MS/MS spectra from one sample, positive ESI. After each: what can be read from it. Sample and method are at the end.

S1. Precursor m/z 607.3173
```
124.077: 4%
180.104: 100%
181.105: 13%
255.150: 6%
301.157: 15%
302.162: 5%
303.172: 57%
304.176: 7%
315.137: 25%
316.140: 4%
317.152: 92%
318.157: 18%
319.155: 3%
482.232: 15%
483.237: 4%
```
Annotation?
C33H43N4O7+; most likely C33H42N4O7 as [M+H]+. No structure assigned. Estimated probability 0.85. RT = 290 s.
Peaks:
  124.077 C7H10NO+
  180.104 C10H14NO2+
  255.150 C16H19N2O+
  301.157 C17H21N2O3+
  303.172 C17H23N2O3+
  315.137 C17H19N2O4+
  317.152 C17H21N2O4+

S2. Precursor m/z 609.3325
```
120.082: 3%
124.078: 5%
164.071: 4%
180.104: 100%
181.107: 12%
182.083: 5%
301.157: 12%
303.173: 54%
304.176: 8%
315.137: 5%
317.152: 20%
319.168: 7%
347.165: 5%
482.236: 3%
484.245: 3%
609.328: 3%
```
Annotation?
C33H45N4O7+; most likely C33H44N4O7 as [M+H]+. No structure assigned. Estimated probability 0.84. RT = 294 s.
Structure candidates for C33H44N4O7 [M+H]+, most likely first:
  CCC1=C(C)C(Cc2[nH]c(Cc3[nH]c(CC4NC(=O)C(C)=C4CCO)c(C)c3CCC(=O)O)c(CCC(=O)O)c2C)NC1=O (0.30)
  CC=C1C(=O)NC(Cc2[nH]c(Cc3[nH]c(=CC4NC(=O)C(C)C4CC)c(=CO)c3CCC(=O)O)c(CCC(=O)O)c2C)C1C (0.04)
  CCC1C(=O)NC(Cc2[nH]c(Cc3[nH]c(C=C4NC(=O)C(C)C4CC)c(C)c3CCC(=O)O)c(CCC(=O)O)c2C)C1=CO (0.04)
  other (0.62)
Peaks:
  180.104 C10H14NO2+
  182.083 C9H12NO3+
  301.157 C17H21N2O3+
  317.152 C17H21N2O4+
  319.168 C17H23N2O4+
  347.165 C23H23O3+
  609.328 C33H45N4O7+ (precursor)

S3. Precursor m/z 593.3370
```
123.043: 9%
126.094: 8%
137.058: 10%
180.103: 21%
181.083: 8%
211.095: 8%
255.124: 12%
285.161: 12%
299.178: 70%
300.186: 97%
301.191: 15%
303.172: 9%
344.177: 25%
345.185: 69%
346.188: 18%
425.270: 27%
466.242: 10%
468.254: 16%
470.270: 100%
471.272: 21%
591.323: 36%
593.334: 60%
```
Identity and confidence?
C33H45N4O6+; most likely C33H44N4O6 as [M+H]+. No structure assigned. Estimated probability 0.86. RT = 294 s.
Structure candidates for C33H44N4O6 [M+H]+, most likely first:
  CCC1=C(C)C(=O)NC1CC1=NC(=Cc2[nH]c(CC3NC(=O)C(CC)C3C)c(C)c2CCC(=O)O)C(CCC(=O)O)=C1C (in silico) (0.12)
  CCC=C(C)C(Cc1[nH]c(C=C2N=C(CC3NC(=O)C(C)=C3CC)C(C)=C2CCC(=O)O)c(CCC(=O)O)c1C)NC=O (0.04)
  other (0.84)
Peaks:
  180.103 C10H14NO2+
  181.083 C5H13N2O5+
  285.161 C17H21N2O2+
  299.178 C18H23N2O2+
  303.172 C17H23N2O3+
  344.177 C22H22N3O+
  345.185 C24H25O2+
  466.242 C31H32NO3+
  593.334 C33H45N4O6+ (precursor)

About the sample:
Organism: Homo sapiens
Acquired on: maXis
Extract: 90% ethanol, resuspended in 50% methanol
Material: feces (swab extract)
Method: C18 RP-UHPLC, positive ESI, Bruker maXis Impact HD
Project: feeding study
Tags: human, fecal, swab wash test
